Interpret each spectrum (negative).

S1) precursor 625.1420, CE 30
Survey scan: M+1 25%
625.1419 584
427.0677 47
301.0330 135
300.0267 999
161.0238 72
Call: Likely Quercetin 3-O-sophoroside, O=c1c(OC2OC(CO)C(O)C(O)C2OC2OC(CO)C(O)C(O)C2O)c(-c2ccc(O)c(O)c2)oc2cc(O)cc(O)c12 or a close isomer (C27H30O17, [M-H]-). (p = 0.85). RT = 4.6 min.
Peaks: 161.0238 C9H5O3-; 300.0267 C15H8O7-•; 427.0677 C21H15O10- (loss of C6H14O7); 625.1419 precursor
Ranked candidates for C27H30O17 [M-H]-: 0.11 Quercetin 3-O-sophoroside, O=c1c(OC2OC(CO)C(O)C(O)C2OC2OC(CO)C(O)C(O)C2O)c(-c2ccc(O)c(O)c2)oc2cc(O)cc(O)c12; 0.05 Quercetin 3-gentiobioside, O=c1c(OC2OC(COC3OC(CO)C(O)C(O)C3O)C(O)C(O)C2O)c(-c2ccc(O)c(O)c2)oc2cc(O)cc(O)c12; 0.84 something else

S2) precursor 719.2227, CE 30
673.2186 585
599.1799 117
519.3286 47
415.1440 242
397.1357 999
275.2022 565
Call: Candidate ion formulas, none certain: C40H35N2O11- (score 0.08, explains 94%). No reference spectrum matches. The spectrum may be mixed. RT = 6.0 min

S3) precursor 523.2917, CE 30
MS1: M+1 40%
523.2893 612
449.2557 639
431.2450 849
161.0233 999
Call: Tentative composition C28H43O9-. Another ion of the same compound would help confirm this. (p = 0.76). RT = 5.3 min.
Peaks: 161.0233 C9H5O3-; 431.2450 C25H35O6- (loss of C3H8O3); 449.2557 C25H37O7- (loss of C3H6O2); 523.2893 precursor

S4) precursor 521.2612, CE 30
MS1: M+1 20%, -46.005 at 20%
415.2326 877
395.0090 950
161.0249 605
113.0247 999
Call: Tentative composition C24H41O12-. This scan alone may not settle the call. (p = 0.84). RT = 4.2 min.
Peaks: 113.0247 C5H5O3-; 161.0249 C9H5O3-; 415.2326 C21H35O8- (loss of C3H6O4)

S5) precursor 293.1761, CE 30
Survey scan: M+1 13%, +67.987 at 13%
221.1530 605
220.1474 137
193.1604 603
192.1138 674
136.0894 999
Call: Tentatively CC(C)(C)C1=CC(O)(CCC(=O)O)C=C(C(C)(C)C)C1=O (C17H26O4, [M-H]-). (p = 0.62). RT = 5.0 min.
Peaks: 136.0894 C9H12O-•; 193.1604 C13H21O- (loss of C4H4O3); 220.1474 C14H20O2-•
Ranked candidates for C17H26O4 [M-H]-: 0.62 CC(C)(C)C1=CC(O)(CCC(=O)O)C=C(C(C)(C)C)C1=O; 0.07 2-(3,5-ditert-butyl-4-hydroxyphenoxy)propanoic acid, CC(Oc1cc(C(C)(C)C)c(O)c(C(C)(C)C)c1)C(=O)O; 0.31 something else

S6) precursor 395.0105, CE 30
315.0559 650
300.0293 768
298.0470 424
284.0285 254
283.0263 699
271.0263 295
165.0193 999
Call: Tentative composition C16H11O10S-. RT = 4.9 min

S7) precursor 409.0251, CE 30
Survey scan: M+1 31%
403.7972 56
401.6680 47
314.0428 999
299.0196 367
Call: Tentative composition C17H13O10S-. (p = 0.87). RT = 5.5 min.
Peaks: 314.0428 C16H10O7-•
Ranked candidates for C17H14O10S [M-H]-: 0.30 Rhamnazin 3-O-sulfate, COc1cc(O)c2c(=O)c(OS(=O)(=O)O)c(-c3ccc(O)c(OC)c3)oc2c1; 0.06 Quercetin 3,7-dimethyl ether 4'-sulfate, COc1cc(O)c2c(=O)c(OC)c(-c3ccc(OS(=O)(=O)O)c(O)c3)oc2c1; 0.05 Ombuin 3-O-sulfate, COc1cc(O)c2c(=O)c(OS(=O)(=O)O)c(-c3ccc(OC)c(O)c3)oc2c1; 0.04 COc1ccc(-c2oc3cc(O)cc(O)c3c(=O)c2OS(=O)(=O)O)cc1OC (in silico); 0.55 something else

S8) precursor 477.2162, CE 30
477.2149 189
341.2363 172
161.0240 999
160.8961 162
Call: Likely formula C25H34O9 ([M-H]-, ion C25H33O9-). This scan alone may not settle the call. (p = 0.92). RT = 4.9 min.
Peaks: 161.0240 C9H5O3-; 477.2149 precursor

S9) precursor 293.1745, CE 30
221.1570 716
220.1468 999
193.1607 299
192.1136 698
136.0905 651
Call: Composition C17H25O4-; not identified further. This scan alone may not settle the call. RT = 5.1 min

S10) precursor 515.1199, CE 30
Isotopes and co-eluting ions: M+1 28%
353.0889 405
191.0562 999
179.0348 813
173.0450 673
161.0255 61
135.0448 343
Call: [M-H]- of C25H24O12, probably 3,4-di-O-caffeoylquinic acid, O=C(C=Cc1ccc(O)c(O)c1)OC1CC(O)(C(=O)O)CC(O)C1OC(=O)C=Cc1ccc(O)c(O)c1. (p = 0.70). RT = 5.4 min.
Peaks: 135.0448 C8H7O2-; 173.0450 C7H9O5-; 179.0348 C9H7O4- caffeate; 191.0562 C7H11O6- quinate; 353.0889 C16H17O9- (loss of C9H6O3)
Ranked candidates for C25H24O12 [M-H]-: 0.70 3,4-di-O-caffeoylquinic acid, O=C(C=Cc1ccc(O)c(O)c1)OC1CC(O)(C(=O)O)CC(O)C1OC(=O)C=Cc1ccc(O)c(O)c1; 0.05 Isochlorogenic acid A, O=C(C=Cc1ccc(O)c(O)c1)OC1CC(O)(C(=O)O)CC(OC(=O)C=Cc2ccc(O)c(O)c2)C1O; 0.25 something else

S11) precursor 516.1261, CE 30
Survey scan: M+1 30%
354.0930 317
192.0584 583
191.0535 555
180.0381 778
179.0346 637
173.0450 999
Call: [M-H]- of C25H24O12, probably 3,4-di-O-caffeoylquinic acid, O=C(C=Cc1ccc(O)c(O)c1)OC1CC(O)(C(=O)O)CC(O)C1OC(=O)C=Cc1ccc(O)c(O)c1. The selected precursor is its M+1 isotope peak. (p = 0.71). RT = 5.6 min

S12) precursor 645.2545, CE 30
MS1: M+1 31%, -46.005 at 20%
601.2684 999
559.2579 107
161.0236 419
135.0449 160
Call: Tentative composition C33H41O13-. This scan alone may not settle the call. RT = 4.8 min

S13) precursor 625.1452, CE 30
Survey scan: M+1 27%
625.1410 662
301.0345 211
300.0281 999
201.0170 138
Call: Likely Quercetin 3-O-sophoroside, O=c1c(OC2OC(CO)C(O)C(O)C2OC2OC(CO)C(O)C(O)C2O)c(-c2ccc(O)c(O)c2)oc2cc(O)cc(O)c12 or a close isomer (C27H30O17, [M-H]-). This scan alone may not settle the call. (p = 0.78). RT = 4.8 min.
Peaks: 300.0281 C15H8O7-•; 301.0345 C15H9O7-; 625.1410 precursor
Ranked candidates for C27H30O17 [M-H]-: 0.15 Quercetin 3-O-sophoroside, O=c1c(OC2OC(CO)C(O)C(O)C2OC2OC(CO)C(O)C(O)C2O)c(-c2ccc(O)c(O)c2)oc2cc(O)cc(O)c12; 0.85 something else

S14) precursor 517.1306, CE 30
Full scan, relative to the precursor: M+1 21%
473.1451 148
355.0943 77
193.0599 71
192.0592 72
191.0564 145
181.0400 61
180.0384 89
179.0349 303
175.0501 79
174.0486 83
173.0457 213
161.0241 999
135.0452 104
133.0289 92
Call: [M-H]- of C25H24O12; a weak lead is Isochlorogenic acid A, O=C(C=Cc1ccc(O)c(O)c1)OC1CC(O)(C(=O)O)CC(OC(=O)C=Cc2ccc(O)c(O)c2)C1O or something close to it. The selected precursor is its M+2 isotope peak. (p = 0.56). RT = 4.0 min

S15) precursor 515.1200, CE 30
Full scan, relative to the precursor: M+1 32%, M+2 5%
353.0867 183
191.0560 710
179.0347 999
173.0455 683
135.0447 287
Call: [M-H]- of C25H24O12, probably 3,4-di-O-caffeoylquinic acid, O=C(C=Cc1ccc(O)c(O)c1)OC1CC(O)(C(=O)O)CC(O)C1OC(=O)C=Cc1ccc(O)c(O)c1. (p = 0.70). RT = 5.7 min.
Peaks: 135.0447 C8H7O2-; 173.0455 C7H9O5-; 179.0347 C9H7O4- caffeate; 191.0560 C7H11O6- quinate; 353.0867 C16H17O9- (loss of C9H6O3)
Ranked candidates for C25H24O12 [M-H]-: 0.70 3,4-di-O-caffeoylquinic acid, O=C(C=Cc1ccc(O)c(O)c1)OC1CC(O)(C(=O)O)CC(O)C1OC(=O)C=Cc1ccc(O)c(O)c1; 0.05 Isochlorogenic acid A, O=C(C=Cc1ccc(O)c(O)c1)OC1CC(O)(C(=O)O)CC(OC(=O)C=Cc2ccc(O)c(O)c2)C1O; 0.25 something else

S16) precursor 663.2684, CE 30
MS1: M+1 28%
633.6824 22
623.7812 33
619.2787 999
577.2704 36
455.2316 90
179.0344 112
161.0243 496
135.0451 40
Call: Tentative composition C33H43O14-. This scan alone may not settle the call. (p = 0.78). RT = 4.2 min.
Peaks: 135.0451 C8H7O2-; 161.0243 C9H5O3-; 179.0344 C9H7O4-; 619.2787 C32H43O12- (loss of CO2)

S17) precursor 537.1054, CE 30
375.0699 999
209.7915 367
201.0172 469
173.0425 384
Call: Tentatively 3,4-di-O-caffeoylquinic acid, O=C(C=Cc1ccc(O)c(O)c1)OC1CC(O)(C(=O)O)CC(O)C1OC(=O)C=Cc1ccc(O)c(O)c1 (C25H24O12, [M+Na-2H]-). Another ion of the same compound would help confirm this. (p = 0.55). RT = 5.9 min.
Peaks: 173.0425 C5H10NaO5-; 201.0172 C9H6NaO4-

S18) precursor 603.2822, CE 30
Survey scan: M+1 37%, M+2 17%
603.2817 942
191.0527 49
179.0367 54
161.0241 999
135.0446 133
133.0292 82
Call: Tentative composition C32H43O11-. (p = 0.68). RT = 4.6 min.
Peaks: 133.0292 C8H5O2-; 135.0446 C8H7O2-; 161.0241 C9H5O3-; 603.2817 precursor

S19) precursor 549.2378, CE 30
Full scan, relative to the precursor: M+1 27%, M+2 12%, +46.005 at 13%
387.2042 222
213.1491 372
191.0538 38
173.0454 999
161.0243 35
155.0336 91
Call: Likely formula C28H38O11 ([M-H]-, ion C28H37O11-). (p = 0.72). RT = 4.4 min.
Peaks: 173.0454 C7H9O5-; 213.1491 C12H21O3-

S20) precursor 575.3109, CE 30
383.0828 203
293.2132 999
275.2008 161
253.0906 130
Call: Tentatively the lipid MGMG 18:3;O (C27H46O10, [M+HCOO]-). (p = 0.71). RT = 5.4 min.
Peaks: 275.2008 C18H27O2-; 293.2132 C18H29O3-

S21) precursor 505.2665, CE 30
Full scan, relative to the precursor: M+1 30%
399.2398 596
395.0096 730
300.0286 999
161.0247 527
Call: Tentative composition C24H41O11-. This scan alone may not settle the call. Much of the strong signal is not assigned to this ion. RT = 4.2 min

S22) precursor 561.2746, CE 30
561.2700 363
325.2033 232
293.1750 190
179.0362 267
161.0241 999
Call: Tentative composition C30H41O10-. This scan alone may not settle the call. (p = 0.76). RT = 5.2 min.
Peaks: 161.0241 C9H5O3-; 293.1750 C17H25O4-; 325.2033 C18H29O5-; 561.2700 precursor

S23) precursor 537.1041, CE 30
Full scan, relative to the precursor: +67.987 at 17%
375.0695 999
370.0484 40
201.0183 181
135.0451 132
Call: [M+Na-2H]- of C25H24O12, probably 3,4-di-O-caffeoylquinic acid, O=C(C=Cc1ccc(O)c(O)c1)OC1CC(O)(C(=O)O)CC(O)C1OC(=O)C=Cc1ccc(O)c(O)c1. Another ion of the same compound would help confirm this. (p = 0.71). RT = 5.0 min.
Peaks: 135.0451 C8H7O2-

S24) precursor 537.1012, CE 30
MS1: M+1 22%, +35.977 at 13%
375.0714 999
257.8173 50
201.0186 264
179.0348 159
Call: [M+Na-2H]- of C25H24O12, probably 3,4-di-O-caffeoylquinic acid, O=C(C=Cc1ccc(O)c(O)c1)OC1CC(O)(C(=O)O)CC(O)C1OC(=O)C=Cc1ccc(O)c(O)c1. Another ion of the same compound would help confirm this. (p = 0.73). RT = 5.2 min.
Peaks: 179.0348 C9H7O4- caffeate; 375.0714 C18H15O9- (loss of C7H7NaO3)

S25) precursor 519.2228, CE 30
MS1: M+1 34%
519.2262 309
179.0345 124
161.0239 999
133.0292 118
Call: Tentative composition C27H35O10-. (p = 0.73). RT = 4.9 min.
Peaks: 133.0292 C8H5O2-; 161.0239 C9H5O3-; 179.0345 C9H7O4-; 519.2262 precursor

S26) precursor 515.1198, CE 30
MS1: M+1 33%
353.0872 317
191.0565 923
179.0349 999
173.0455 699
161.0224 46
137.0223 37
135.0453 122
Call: [M-H]- of C25H24O12, probably 3,4-di-O-caffeoylquinic acid, O=C(C=Cc1ccc(O)c(O)c1)OC1CC(O)(C(=O)O)CC(O)C1OC(=O)C=Cc1ccc(O)c(O)c1. (p = 0.70). RT = 5.4 min.
Peaks: 135.0453 C8H7O2-; 173.0455 C7H9O5-; 179.0349 C9H7O4- caffeate; 191.0565 C7H11O6- quinate; 353.0872 C16H17O9- (loss of C9H6O3)
Ranked candidates for C25H24O12 [M-H]-: 0.70 3,4-di-O-caffeoylquinic acid, O=C(C=Cc1ccc(O)c(O)c1)OC1CC(O)(C(=O)O)CC(O)C1OC(=O)C=Cc1ccc(O)c(O)c1; 0.05 Isochlorogenic acid A, O=C(C=Cc1ccc(O)c(O)c1)OC1CC(O)(C(=O)O)CC(OC(=O)C=Cc2ccc(O)c(O)c2)C1O; 0.25 something else

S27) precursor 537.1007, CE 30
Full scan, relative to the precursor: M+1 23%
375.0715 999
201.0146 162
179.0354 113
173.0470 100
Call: [M+Na-2H]- of C25H24O12, probably 3,4-di-O-caffeoylquinic acid, O=C(C=Cc1ccc(O)c(O)c1)OC1CC(O)(C(=O)O)CC(O)C1OC(=O)C=Cc1ccc(O)c(O)c1. Another ion of the same compound would help confirm this. (p = 0.72). RT = 4.6 min.
Peaks: 179.0354 C9H7O4- caffeate; 375.0715 C18H15O9- (loss of C7H7NaO3)

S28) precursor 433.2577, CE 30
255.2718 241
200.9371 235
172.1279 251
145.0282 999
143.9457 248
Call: Composition C25H37O6-; not identified further. This scan alone may not settle the call. RT = 5.8 min

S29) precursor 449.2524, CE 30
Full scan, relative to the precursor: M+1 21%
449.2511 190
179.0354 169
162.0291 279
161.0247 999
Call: Likely formula C25H38O7 ([M-H]-, ion C25H37O7-). This scan alone may not settle the call. (p = 0.90). RT = 5.4 min.
Peaks: 161.0247 C9H5O3-; 179.0354 C9H7O4-; 449.2511 precursor

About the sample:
Species: Ipomoea batatas
Instrument: Shimadzu LCMS-9030
Study design: Leaf metabolite profiles of four sweet potato cultivars grown in a randomized block trial in South Africa were compared by untargeted LC-MS. The aim was to find biochemical differences between cultivars.
This injection: extract: 80% methanol; strain: Bellevue; method: reversed-phase C18, negative mode, Shimadzu LCMS-9030 qTOF; material: leaves; sample source: leaves Biological Replication
Data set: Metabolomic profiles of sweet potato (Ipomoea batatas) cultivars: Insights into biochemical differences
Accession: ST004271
